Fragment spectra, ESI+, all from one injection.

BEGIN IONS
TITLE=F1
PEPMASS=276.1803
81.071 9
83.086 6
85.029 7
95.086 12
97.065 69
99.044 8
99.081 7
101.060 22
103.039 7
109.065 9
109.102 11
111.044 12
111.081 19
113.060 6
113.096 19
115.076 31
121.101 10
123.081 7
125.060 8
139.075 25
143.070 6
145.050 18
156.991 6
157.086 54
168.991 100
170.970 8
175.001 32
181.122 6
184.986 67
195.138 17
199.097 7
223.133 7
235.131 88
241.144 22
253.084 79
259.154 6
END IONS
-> Ion C13H26NO5+, likely [M+NH4]+ of C13H22O5; structure open. RT = 6.7 min

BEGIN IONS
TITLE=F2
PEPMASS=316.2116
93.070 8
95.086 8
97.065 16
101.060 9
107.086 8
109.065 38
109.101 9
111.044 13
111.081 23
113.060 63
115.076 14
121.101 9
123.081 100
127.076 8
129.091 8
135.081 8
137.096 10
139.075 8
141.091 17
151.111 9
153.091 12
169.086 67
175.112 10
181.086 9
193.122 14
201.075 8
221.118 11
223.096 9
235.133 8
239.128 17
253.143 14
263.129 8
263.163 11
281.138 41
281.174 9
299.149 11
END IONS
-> Ion C16H30NO5+, likely [M+NH4]+ of C16H26O5; structure open. RT = 6.4 min.
Peaks: 93.070 = C7H9+; 95.086 = C7H11+; 97.065 = C6H9O+; 101.060 = C5H9O2+; 107.086 = C8H11+; 109.065 = C7H9O+; 109.101 = C8H13+; 111.044 = C6H7O2+; 111.081 = C7H11O+; 113.060 = C6H9O2+; 115.076 = C6H11O2+; 127.076 = C7H11O2+; 129.091 = C7H13O2+; 139.075 = C8H11O2+; 141.091 = C8H13O2+; 151.111 = C10H15O+; 153.091 = C9H13O2+; 169.086 = C9H13O3+; 221.118 = C13H17O3+ (loss of C3H13NO2); 235.133 = C14H19O3+ (loss of C2H11NO2); 239.128 = C13H19O4+ (loss of C3H11NO); 253.143 = C14H21O4+ (loss of C2H9NO)

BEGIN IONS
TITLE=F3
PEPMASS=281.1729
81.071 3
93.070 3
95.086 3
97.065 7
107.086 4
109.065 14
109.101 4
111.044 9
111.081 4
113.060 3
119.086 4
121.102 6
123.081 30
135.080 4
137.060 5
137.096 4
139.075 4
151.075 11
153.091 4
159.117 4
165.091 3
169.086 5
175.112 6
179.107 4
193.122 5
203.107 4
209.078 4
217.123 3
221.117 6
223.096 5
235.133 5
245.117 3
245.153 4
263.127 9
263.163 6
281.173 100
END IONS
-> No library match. Tentative formulas, best first: C10H26N4O3P+, score 0.44. Precursor loses H2O to 263.163, 2 H2O to 245.153, C2H6O to 235.133. Small ions: 119.086 C9H11+, 113.060 C6H9O2+, 111.081 C7H11O+, 109.101 C8H13+, 97.065 C6H9O+, 95.086 C7H11+, 81.071 C6H9+. RT = 6.5 min

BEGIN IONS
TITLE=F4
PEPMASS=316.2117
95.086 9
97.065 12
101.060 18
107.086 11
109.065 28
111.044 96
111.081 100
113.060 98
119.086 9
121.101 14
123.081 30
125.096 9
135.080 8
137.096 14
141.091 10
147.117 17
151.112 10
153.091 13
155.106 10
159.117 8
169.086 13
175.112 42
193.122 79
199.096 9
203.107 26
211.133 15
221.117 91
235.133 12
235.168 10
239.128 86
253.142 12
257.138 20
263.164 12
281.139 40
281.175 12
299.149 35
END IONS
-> Ion C16H30NO5+, likely [M+NH4]+ of C16H26O5; structure open. RT = 6.7 min.
Peaks: 95.086 = C7H11+; 97.065 = C6H9O+; 101.060 = C5H9O2+; 107.086 = C8H11+; 109.065 = C7H9O+; 111.044 = C6H7O2+; 111.081 = C7H11O+; 113.060 = C6H9O2+; 119.086 = C9H11+; 125.096 = C8H13O+; 141.091 = C8H13O2+; 147.117 = C11H15+; 151.112 = C10H15O+; 153.091 = C9H13O2+; 155.106 = C9H15O2+; 159.117 = C12H15+; 169.086 = C9H13O3+; 203.107 = C13H15O2+; 211.133 = C12H19O3+; 221.117 = C13H17O3+ (loss of C3H13NO2); 235.133 = C14H19O3+ (loss of C2H11NO2); 239.128 = C13H19O4+ (loss of C3H11NO); 257.138 = C13H21O5+ (loss of C3H9N); 263.164 = C16H23O3+ (loss of 2 H2O + NH3); 281.175 = C16H25O4+ (loss of H2O + NH3)

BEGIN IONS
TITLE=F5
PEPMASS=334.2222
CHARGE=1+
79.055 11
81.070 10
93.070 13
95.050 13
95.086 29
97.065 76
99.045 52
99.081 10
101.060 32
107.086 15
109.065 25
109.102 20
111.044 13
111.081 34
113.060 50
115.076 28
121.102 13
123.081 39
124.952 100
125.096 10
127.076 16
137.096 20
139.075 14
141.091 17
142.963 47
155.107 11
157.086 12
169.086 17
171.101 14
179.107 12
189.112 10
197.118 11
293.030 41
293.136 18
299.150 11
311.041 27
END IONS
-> Tentative composition C16H32NO6+. A better scan would help confirm this. RT = 6.4 min.
Peaks: 79.055 = C6H7+; 81.070 = C6H9+; 93.070 = C7H9+; 95.050 = C6H7O+; 95.086 = C7H11+; 97.065 = C6H9O+; 99.045 = C5H7O2+; 99.081 = C6H11O+; 101.060 = C5H9O2+; 107.086 = C8H11+; 109.065 = C7H9O+; 109.102 = C8H13+; 111.044 = C6H7O2+; 111.081 = C7H11O+; 113.060 = C6H9O2+; 115.076 = C6H11O2+; 125.096 = C8H13O+; 127.076 = C7H11O2+; 139.075 = C8H11O2+; 141.091 = C8H13O2+; 155.107 = C9H15O2+; 157.086 = C8H13O3+; 169.086 = C9H13O3+; 171.101 = C9H15O3+; 179.107 = C11H15O2+; 189.112 = C9H17O4+

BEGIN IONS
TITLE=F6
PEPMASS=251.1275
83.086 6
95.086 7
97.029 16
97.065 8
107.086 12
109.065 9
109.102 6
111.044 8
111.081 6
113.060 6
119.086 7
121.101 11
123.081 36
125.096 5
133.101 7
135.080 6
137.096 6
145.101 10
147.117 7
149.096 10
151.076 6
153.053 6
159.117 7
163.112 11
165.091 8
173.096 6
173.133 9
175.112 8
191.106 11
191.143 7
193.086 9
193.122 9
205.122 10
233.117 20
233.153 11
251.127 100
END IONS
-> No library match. No confident formula. Precursor loses H2O to 233.117, CH2O2 to 205.122, C2H4O2 to 191.106, C5H8O4 to 119.086. Small ions: 173.133 C13H17+, 159.117 C12H15+, 147.117 C11H15+, 145.101 C11H13+, 119.086 C9H11+, 113.060 C6H9O2+, 111.081 C7H11O+, 111.044 C6H7O2+, 109.102 C8H13+, 109.065 C7H9O+, 107.086 C8H11+, 97.065 C6H9O+, 97.029 C5H5O2+, 95.086 C7H11+, 83.086 C6H11+. RT = 6.6 min

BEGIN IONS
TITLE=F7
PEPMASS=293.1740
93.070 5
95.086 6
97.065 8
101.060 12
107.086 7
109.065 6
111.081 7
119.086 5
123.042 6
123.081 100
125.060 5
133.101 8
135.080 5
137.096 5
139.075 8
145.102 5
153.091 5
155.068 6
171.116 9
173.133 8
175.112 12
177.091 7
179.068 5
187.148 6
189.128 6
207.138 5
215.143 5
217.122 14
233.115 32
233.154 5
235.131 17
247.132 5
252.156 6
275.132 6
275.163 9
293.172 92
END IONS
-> Tentative composition C15H26NaO4+. RT = 6.5 min.
Peaks: 93.070 = C7H9+; 95.086 = C7H11+; 97.065 = C6H9O+; 101.060 = C5H9O2+; 107.086 = C8H11+; 109.065 = C7H9O+; 111.081 = C7H11O+; 119.086 = C9H11+; 123.042 = C5H8NaO2+; 125.060 = C7H9O2+; 139.075 = C8H11O2+; 145.102 = C11H13+; 153.091 = C9H13O2+; 155.068 = C6H12NaO3+; 173.133 = C13H17+; 175.112 = C12H15O+; 179.068 = C8H12NaO3+; 187.148 = C14H19+; 189.128 = C13H17O+; 207.138 = C13H19O2+ (loss of C2H7NaO2); 215.143 = C15H19O+ (loss of H7NaO3); 233.115 = C12H18NaO3+ (loss of C3H8O); 233.154 = C15H21O2+ (loss of H5NaO2); 235.131 = C12H20NaO3+ (loss of C3H6O); 247.132 = C13H20NaO3+ (loss of C2H6O); 275.163 = C15H24NaO3+ (loss of H2O); 293.172 = C15H26NaO4+ precursor

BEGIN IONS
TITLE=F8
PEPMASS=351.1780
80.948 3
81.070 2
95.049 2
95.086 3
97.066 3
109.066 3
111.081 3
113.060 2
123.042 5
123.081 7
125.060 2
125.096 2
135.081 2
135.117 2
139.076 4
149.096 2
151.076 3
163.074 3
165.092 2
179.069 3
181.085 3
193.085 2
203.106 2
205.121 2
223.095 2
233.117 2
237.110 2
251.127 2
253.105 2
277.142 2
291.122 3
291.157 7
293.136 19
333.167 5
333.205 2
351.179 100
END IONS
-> Tentative composition C17H28NaO6+. RT = 6.4 min.
Peaks: 81.070 = C6H9+; 95.049 = C6H7O+; 95.086 = C7H11+; 97.066 = C6H9O+; 109.066 = C7H9O+; 111.081 = C7H11O+; 113.060 = C6H9O2+; 123.042 = C5H8NaO2+; 125.060 = C7H9O2+; 125.096 = C8H13O+; 135.117 = C10H15+; 139.076 = C8H11O2+; 149.096 = C10H13O+; 151.076 = C9H11O2+; 163.074 = C8H12NaO2+; 165.092 = C10H13O2+; 179.069 = C8H12NaO3+; 181.085 = C8H14NaO3+; 193.085 = C9H14NaO3+; 203.106 = C11H16NaO2+; 205.121 = C11H18NaO2+; 223.095 = C10H16NaO4+; 233.117 = C12H18NaO3+; 237.110 = C11H18NaO4+; 251.127 = C12H20NaO4+; 253.105 = C11H18NaO5+ (loss of C6H10O); 277.142 = C14H22NaO4+ (loss of C3H6O2); 291.122 = C14H20NaO5+ (loss of C3H8O); 291.157 = C15H24NaO4+ (loss of C2H4O2); 293.136 = C14H22NaO5+ (loss of C3H6O); 351.179 = C17H28NaO6+ precursor

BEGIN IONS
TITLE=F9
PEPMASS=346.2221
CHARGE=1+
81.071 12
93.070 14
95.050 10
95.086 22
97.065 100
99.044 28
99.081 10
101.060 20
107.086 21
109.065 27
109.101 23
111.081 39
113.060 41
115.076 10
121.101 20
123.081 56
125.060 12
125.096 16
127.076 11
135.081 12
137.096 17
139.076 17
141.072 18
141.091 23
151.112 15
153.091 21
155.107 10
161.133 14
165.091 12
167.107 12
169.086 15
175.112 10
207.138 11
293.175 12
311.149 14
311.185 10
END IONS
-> Ion C17H32NO6+, likely [M+NH4]+ of C17H28O6; structure open. RT = 6.4 min.
Peaks: 81.071 = C6H9+; 93.070 = C7H9+; 95.050 = C6H7O+; 95.086 = C7H11+; 97.065 = C6H9O+; 99.044 = C5H7O2+; 99.081 = C6H11O+; 101.060 = C5H9O2+; 107.086 = C8H11+; 109.065 = C7H9O+; 109.101 = C8H13+; 111.081 = C7H11O+; 113.060 = C6H9O2+; 115.076 = C6H11O2+; 125.060 = C7H9O2+; 125.096 = C8H13O+; 127.076 = C7H11O2+; 139.076 = C8H11O2+; 141.091 = C8H13O2+; 151.112 = C10H15O+; 153.091 = C9H13O2+; 155.107 = C9H15O2+; 161.133 = C12H17+; 165.091 = C10H13O2+; 167.107 = C10H15O2+; 169.086 = C9H13O3+; 175.112 = C12H15O+; 293.175 = C17H25O4+ (loss of 2 H2O + NH3)

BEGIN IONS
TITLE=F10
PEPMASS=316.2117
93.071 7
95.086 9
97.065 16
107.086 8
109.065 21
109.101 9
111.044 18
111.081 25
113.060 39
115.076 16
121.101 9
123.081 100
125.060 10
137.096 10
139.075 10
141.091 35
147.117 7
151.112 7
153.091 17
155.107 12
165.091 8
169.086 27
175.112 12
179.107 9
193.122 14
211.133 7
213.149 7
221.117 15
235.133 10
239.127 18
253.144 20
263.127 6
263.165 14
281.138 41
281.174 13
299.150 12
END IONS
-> Ion C16H30NO5+, likely [M+NH4]+ of C16H26O5; structure open. RT = 6.5 min.
Peaks: 93.071 = C7H9+; 95.086 = C7H11+; 97.065 = C6H9O+; 107.086 = C8H11+; 109.065 = C7H9O+; 109.101 = C8H13+; 111.044 = C6H7O2+; 111.081 = C7H11O+; 113.060 = C6H9O2+; 115.076 = C6H11O2+; 125.060 = C7H9O2+; 139.075 = C8H11O2+; 141.091 = C8H13O2+; 147.117 = C11H15+; 151.112 = C10H15O+; 153.091 = C9H13O2+; 155.107 = C9H15O2+; 165.091 = C10H13O2+; 169.086 = C9H13O3+; 211.133 = C12H19O3+; 213.149 = C12H21O3+; 221.117 = C13H17O3+ (loss of C3H13NO2); 235.133 = C14H19O3+ (loss of C2H11NO2); 253.144 = C14H21O4+ (loss of C2H9NO); 263.165 = C16H23O3+ (loss of 2 H2O + NH3)

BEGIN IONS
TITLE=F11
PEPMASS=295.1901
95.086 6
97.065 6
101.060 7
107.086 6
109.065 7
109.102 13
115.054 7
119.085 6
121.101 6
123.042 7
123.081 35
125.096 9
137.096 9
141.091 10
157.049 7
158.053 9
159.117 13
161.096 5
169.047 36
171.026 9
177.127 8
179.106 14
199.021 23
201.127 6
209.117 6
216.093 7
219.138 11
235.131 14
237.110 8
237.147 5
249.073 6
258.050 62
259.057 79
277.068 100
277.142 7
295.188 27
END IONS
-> Tentative composition C17H27O4+. Much of the strong signal is not assigned to this ion. RT = 6.7 min

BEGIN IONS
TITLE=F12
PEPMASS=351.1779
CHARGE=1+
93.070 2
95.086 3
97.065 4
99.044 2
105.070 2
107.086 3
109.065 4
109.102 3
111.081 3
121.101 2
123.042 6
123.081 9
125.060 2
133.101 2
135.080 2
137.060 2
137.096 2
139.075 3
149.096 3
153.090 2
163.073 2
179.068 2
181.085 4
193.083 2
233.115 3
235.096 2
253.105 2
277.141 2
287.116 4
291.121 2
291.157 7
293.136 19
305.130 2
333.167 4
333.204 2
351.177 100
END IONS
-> Tentative composition C17H28NaO6+. RT = 6.5 min.
Peaks: 93.070 = C7H9+; 95.086 = C7H11+; 97.065 = C6H9O+; 99.044 = C5H7O2+; 105.070 = C8H9+; 107.086 = C8H11+; 109.065 = C7H9O+; 109.102 = C8H13+; 111.081 = C7H11O+; 123.042 = C5H8NaO2+; 125.060 = C7H9O2+; 137.060 = C8H9O2+; 139.075 = C8H11O2+; 149.096 = C10H13O+; 163.073 = C8H12NaO2+; 179.068 = C8H12NaO3+; 181.085 = C8H14NaO3+; 193.083 = C9H14NaO3+; 233.115 = C12H18NaO3+; 235.096 = C11H16NaO4+; 253.105 = C11H18NaO5+ (loss of C6H10O); 277.141 = C14H22NaO4+ (loss of C3H6O2); 291.121 = C14H20NaO5+ (loss of C3H8O); 291.157 = C15H24NaO4+ (loss of C2H4O2); 293.136 = C14H22NaO5+ (loss of C3H6O); 333.167 = C17H26NaO5+ (loss of H2O); 351.177 = C17H28NaO6+ precursor

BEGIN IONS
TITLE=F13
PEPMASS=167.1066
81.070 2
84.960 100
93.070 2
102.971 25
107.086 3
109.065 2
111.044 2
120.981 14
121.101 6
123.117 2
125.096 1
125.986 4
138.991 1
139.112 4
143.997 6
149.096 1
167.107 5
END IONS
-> Tentative composition C10H15O2+. Much of the strong signal is not assigned to this ion. RT = 6.4 min

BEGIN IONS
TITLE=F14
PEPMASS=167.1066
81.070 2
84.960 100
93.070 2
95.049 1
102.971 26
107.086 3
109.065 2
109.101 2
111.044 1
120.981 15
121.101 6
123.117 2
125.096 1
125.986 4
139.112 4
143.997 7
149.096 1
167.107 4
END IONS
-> Tentative composition C10H15O2+. Much of the strong signal is not assigned to this ion. RT = 6.7 min

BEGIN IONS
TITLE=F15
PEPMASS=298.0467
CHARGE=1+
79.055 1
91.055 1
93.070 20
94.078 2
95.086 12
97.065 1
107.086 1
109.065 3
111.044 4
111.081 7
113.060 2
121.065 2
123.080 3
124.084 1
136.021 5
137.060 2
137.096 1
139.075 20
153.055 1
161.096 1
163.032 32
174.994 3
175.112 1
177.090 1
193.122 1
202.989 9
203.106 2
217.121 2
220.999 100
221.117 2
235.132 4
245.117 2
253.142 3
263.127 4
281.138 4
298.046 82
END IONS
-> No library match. No confident formula. Small ions: 111.081 C7H11O+, 95.086 C7H11+, 93.070 C7H9+. RT = 6.6 min

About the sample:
Instrument: Q Exactive
Study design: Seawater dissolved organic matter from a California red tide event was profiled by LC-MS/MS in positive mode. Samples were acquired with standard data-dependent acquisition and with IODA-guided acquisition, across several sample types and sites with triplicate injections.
Method: IODA acquisition, positive mode
Run type: blank
Project: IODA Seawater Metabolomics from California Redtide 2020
